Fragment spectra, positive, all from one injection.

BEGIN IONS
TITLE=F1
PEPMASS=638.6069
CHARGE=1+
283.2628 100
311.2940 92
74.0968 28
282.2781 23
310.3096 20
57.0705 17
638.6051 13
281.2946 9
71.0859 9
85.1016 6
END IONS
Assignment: Tentative composition C40H80NO4+. tR 409 s.
Peak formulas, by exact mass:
m/z 57.0705 C4H9+
m/z 71.0859 C5H11+
m/z 85.1016 C6H13+
m/z 283.2628 C18H35O2+
m/z 310.3096 C20H40NO+
m/z 311.2940 C20H39O2+
m/z 638.6051 C40H80NO4+ (precursor)

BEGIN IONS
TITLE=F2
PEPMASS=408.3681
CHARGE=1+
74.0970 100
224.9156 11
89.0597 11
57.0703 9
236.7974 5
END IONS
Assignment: Tentative composition C22H50NO5+. This spectrum alone may not be enough to confirm it. tR 412 s.
Peak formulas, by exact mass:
m/z 57.0703 C4H9+

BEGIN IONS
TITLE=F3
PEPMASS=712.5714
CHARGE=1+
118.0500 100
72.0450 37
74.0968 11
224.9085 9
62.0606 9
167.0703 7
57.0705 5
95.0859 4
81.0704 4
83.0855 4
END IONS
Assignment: Fragments with one fitting formula: 167.0703 C9H11O3+, 118.0500 C4H8NO3+, 74.0968 C4H12N+. tR 413 s.

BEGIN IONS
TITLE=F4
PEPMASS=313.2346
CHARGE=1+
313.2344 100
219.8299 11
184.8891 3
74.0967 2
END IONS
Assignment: Ion formula C16H34NaO4+; adduct and structure open. Another ion of the same compound would help confirm this. tR 413 s.

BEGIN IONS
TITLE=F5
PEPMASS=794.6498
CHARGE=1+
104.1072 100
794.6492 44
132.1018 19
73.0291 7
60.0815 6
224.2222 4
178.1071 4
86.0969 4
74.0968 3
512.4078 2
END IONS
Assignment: Tentative composition C47H88NO8+. tR 413 s.
Peak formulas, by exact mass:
m/z 60.0815 C3H10N+
m/z 73.0291 C3H5O2+
m/z 104.1072 C5H14NO+
m/z 132.1018 C6H14NO2+
m/z 178.1071 C7H16NO4+
m/z 794.6492 C47H88NO8+ (precursor)

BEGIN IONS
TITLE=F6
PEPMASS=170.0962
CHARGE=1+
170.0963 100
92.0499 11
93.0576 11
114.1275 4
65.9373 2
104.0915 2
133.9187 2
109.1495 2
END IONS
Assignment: Tentative composition C12H12N+. This spectrum alone may not be enough to confirm it. tR 414 s.
Peak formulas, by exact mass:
m/z 92.0499 C6H6N+
m/z 93.0576 C6H7N+•
m/z 170.0963 C12H12N+ (precursor)

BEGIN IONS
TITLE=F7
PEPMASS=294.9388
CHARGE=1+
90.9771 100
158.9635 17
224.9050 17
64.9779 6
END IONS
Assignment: Likely inorganic or metal-containing ion. tR 415 s.

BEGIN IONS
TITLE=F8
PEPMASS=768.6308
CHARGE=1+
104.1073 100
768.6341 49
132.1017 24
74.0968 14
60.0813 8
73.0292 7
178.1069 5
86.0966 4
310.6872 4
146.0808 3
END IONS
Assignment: Tentative composition C45H86NO8+. tR 415 s.
Peak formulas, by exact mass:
m/z 60.0813 C3H10N+
m/z 73.0292 C3H5O2+
m/z 74.0968 C4H12N+
m/z 86.0966 C5H12N+
m/z 104.1073 C5H14NO+
m/z 132.1017 C6H14NO2+
m/z 178.1069 C7H16NO4+
m/z 768.6341 C45H86NO8+ (precursor)

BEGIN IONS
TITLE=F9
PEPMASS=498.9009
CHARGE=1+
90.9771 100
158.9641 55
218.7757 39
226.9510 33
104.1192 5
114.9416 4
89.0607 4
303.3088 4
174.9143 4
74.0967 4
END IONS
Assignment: Probably not a sample metabolite as such: salt cluster ion, C7H3O10F6Na6+. tR 417 s.

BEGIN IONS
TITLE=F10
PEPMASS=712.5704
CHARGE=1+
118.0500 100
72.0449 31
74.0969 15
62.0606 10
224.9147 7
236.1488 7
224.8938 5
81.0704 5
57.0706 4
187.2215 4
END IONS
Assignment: Fragments with one fitting formula: 118.0500 C4H8NO3+, 74.0969 C4H12N+. tR 418 s.

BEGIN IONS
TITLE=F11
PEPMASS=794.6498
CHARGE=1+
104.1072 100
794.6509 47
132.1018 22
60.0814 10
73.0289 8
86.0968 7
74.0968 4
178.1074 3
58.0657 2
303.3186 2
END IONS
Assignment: Tentative composition C47H88NO8+. tR 419 s.
Peak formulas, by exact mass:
m/z 60.0814 C3H10N+
m/z 73.0289 C3H5O2+
m/z 86.0968 C5H12N+
m/z 104.1072 C5H14NO+
m/z 132.1018 C6H14NO2+
m/z 794.6509 C47H88NO8+ (precursor)

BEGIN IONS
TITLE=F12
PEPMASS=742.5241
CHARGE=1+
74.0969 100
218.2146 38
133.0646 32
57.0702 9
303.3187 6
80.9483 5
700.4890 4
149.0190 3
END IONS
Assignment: Fragments with one fitting formula: 133.0646 C9H9O+, 74.0969 C4H12N+, 57.0702 C4H9+. tR 420 s.

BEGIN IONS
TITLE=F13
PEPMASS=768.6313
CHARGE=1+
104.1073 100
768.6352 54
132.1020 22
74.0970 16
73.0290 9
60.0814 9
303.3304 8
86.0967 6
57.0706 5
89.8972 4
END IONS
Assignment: Tentative composition C45H86NO8+. tR 421 s.
Peak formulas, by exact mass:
m/z 57.0706 C4H9+
m/z 60.0814 C3H10N+
m/z 73.0290 C3H5O2+
m/z 74.0970 C4H12N+
m/z 86.0967 C5H12N+
m/z 104.1073 C5H14NO+
m/z 132.1020 C6H14NO2+
m/z 768.6352 C45H86NO8+ (precursor)

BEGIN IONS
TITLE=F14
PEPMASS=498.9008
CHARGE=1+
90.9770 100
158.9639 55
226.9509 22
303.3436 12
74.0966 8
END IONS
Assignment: Probably not a sample metabolite as such: salt cluster ion, C7H3O10F6Na6+. tR 422 s.

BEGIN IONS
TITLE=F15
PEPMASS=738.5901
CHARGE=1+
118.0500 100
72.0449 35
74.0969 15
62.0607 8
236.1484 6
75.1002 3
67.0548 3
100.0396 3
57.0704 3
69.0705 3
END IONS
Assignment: Fragments with one fitting formula: 118.0500 C4H8NO3+, 74.0969 C4H12N+. tR 422 s.

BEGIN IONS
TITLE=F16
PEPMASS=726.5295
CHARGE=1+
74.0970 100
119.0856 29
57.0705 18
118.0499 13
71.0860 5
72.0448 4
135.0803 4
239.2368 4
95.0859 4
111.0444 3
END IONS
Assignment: Fragments with one fitting formula: 119.0856 C9H11+, 118.0499 C4H8NO3+. tR 423 s.

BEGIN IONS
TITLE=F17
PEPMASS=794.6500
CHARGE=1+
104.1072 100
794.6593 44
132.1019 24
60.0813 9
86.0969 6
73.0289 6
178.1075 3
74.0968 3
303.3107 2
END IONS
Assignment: Tentative composition C47H88NO8+. tR 424 s.
Peak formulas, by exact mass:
m/z 60.0813 C3H10N+
m/z 73.0289 C3H5O2+
m/z 86.0969 C5H12N+
m/z 104.1072 C5H14NO+
m/z 132.1019 C6H14NO2+
m/z 794.6593 C47H88NO8+ (precursor)

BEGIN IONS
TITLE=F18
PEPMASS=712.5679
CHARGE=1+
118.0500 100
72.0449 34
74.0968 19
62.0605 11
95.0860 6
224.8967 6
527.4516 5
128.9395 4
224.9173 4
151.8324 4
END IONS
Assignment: Fragments with one fitting formula: 118.0500 C4H8NO3+, 95.0860 C7H11+, 74.0968 C4H12N+, 72.0449 C3H6NO+, 62.0605 C2H8NO+. tR 425 s.

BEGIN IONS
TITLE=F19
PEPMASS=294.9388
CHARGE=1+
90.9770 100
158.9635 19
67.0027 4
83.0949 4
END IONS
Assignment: Likely inorganic or metal-containing ion. tR 425 s.

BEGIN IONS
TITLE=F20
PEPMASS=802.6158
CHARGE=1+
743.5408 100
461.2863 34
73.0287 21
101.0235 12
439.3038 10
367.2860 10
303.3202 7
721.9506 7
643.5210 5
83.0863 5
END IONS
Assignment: Ion formula C46H85NNaO8+; adduct and structure open. Another ion of the same compound would help confirm this. tR 426 s.

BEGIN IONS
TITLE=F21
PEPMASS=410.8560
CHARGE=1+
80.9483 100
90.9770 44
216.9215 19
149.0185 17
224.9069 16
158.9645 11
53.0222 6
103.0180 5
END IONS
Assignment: Likely inorganic or metal-containing ion. tR 426 s.

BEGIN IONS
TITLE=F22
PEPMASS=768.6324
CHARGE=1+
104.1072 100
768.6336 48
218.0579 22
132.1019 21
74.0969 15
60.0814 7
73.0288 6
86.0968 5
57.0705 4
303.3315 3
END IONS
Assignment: Tentative composition C45H86NO8+. tR 427 s.
Peak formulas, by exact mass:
m/z 57.0705 C4H9+
m/z 60.0814 C3H10N+
m/z 73.0288 C3H5O2+
m/z 74.0969 C4H12N+
m/z 86.0968 C5H12N+
m/z 104.1072 C5H14NO+
m/z 132.1019 C6H14NO2+
m/z 218.0579 C12H10O4+•
m/z 768.6336 C45H86NO8+ (precursor)

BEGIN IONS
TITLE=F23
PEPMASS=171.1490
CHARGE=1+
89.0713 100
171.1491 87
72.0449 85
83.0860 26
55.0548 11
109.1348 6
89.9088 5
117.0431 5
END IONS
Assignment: Ion C9H19N2O+, likely [M+H]+ of C9H18N2O; structure open. tR 427 s.
Peak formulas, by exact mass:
m/z 55.0548 C4H7+
m/z 72.0449 C3H6NO+
m/z 83.0860 C6H11+
m/z 89.0713 C3H9N2O+
m/z 171.1491 C9H19N2O+ (precursor)
Possible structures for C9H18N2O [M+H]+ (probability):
0.28 3-Cyclohexyl-1,1-dimethylurea, CN(C)C(=O)NC1CCCCC1
0.72 not listed

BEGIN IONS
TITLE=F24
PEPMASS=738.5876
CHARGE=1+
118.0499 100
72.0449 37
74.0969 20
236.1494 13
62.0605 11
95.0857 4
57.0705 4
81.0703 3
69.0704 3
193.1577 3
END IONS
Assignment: Fragments with one fitting formula: 118.0499 C4H8NO3+, 62.0605 C2H8NO+. tR 428 s.

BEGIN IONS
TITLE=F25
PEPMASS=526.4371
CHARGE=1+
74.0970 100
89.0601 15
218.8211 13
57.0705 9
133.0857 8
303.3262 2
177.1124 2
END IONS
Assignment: Fragments with one fitting formula: 133.0857 C6H13O3+, 89.0601 C4H9O2+. Commonly read as 89.0601 (polyethylene glycol unit), though other structures fit. tR 429 s.

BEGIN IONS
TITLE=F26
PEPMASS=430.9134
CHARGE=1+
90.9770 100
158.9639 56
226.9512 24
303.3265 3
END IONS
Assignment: Probably not a sample metabolite as such: salt cluster ion, C6H6O12Na7+. tR 430 s.

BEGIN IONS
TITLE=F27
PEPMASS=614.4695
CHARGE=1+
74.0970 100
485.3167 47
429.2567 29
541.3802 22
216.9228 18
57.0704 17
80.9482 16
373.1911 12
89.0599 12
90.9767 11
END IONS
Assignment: Fragments with one fitting formula: 89.0599 C4H9O2+. tR 432 s.

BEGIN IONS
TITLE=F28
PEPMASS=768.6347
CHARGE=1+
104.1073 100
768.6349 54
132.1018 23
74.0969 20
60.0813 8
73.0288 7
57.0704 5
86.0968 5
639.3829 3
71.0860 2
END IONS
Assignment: Tentative composition C45H86NO8+. tR 432 s.
Peak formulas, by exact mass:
m/z 57.0704 C4H9+
m/z 60.0813 C3H10N+
m/z 73.0288 C3H5O2+
m/z 74.0969 C4H12N+
m/z 86.0968 C5H12N+
m/z 104.1073 C5H14NO+
m/z 132.1018 C6H14NO2+
m/z 768.6349 C45H86NO8+ (precursor)

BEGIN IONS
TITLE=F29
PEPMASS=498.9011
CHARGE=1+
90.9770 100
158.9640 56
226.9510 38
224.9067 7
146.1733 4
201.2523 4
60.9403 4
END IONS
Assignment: Probably not a sample metabolite as such: salt cluster ion, C7H3O10F6Na6+. tR 432 s.

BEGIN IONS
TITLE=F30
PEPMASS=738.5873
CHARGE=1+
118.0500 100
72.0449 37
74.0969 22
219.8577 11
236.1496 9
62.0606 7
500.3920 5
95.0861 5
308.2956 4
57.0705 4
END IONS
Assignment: Fragments with one fitting formula: 118.0500 C4H8NO3+, 74.0969 C4H12N+. tR 433 s.

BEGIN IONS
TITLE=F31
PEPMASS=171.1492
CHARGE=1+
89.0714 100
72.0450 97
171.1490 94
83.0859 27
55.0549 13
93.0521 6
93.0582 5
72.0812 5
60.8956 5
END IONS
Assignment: Ion C9H19N2O+, likely [M+H]+ of C9H18N2O; structure open. tR 433 s.
Peak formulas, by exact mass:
m/z 55.0549 C4H7+
m/z 72.0450 C3H6NO+
m/z 72.0812 C4H10N+
m/z 83.0859 C6H11+
m/z 89.0714 C3H9N2O+
m/z 171.1490 C9H19N2O+ (precursor)
Possible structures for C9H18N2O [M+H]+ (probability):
0.28 3-Cyclohexyl-1,1-dimethylurea, CN(C)C(=O)NC1CCCCC1
0.72 not listed

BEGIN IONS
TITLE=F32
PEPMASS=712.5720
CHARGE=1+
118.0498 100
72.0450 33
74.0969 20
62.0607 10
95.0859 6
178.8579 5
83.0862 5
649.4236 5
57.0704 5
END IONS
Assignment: Fragments with one fitting formula: 118.0498 C4H8NO3+, 95.0859 C7H11+, 74.0969 C4H12N+. tR 434 s.

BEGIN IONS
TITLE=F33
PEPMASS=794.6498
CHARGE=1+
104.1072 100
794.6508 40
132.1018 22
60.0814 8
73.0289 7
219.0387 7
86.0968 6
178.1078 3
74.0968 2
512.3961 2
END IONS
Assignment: Tentative composition C47H88NO8+. tR 435 s.
Peak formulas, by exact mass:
m/z 60.0814 C3H10N+
m/z 73.0289 C3H5O2+
m/z 86.0968 C5H12N+
m/z 104.1072 C5H14NO+
m/z 132.1018 C6H14NO2+
m/z 794.6508 C47H88NO8+ (precursor)

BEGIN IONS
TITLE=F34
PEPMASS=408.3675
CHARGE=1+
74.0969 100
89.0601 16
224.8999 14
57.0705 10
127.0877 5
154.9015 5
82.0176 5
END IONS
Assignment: Tentative composition C22H50NO5+. This spectrum alone may not be enough to confirm it. tR 435 s.
Peak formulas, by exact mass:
m/z 57.0705 C4H9+

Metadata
Organism or sample type: Bacillus subtilis
Mass spectrometer: Q Exactive HF
Preparation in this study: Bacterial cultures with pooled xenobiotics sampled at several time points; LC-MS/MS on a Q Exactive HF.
This injection: method: Q Exactive HF; time: time point 0
Project: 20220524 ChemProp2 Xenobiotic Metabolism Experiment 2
Keywords: cyproconazole, Asulam, sulfamethoxazole, sulfadimethoxine
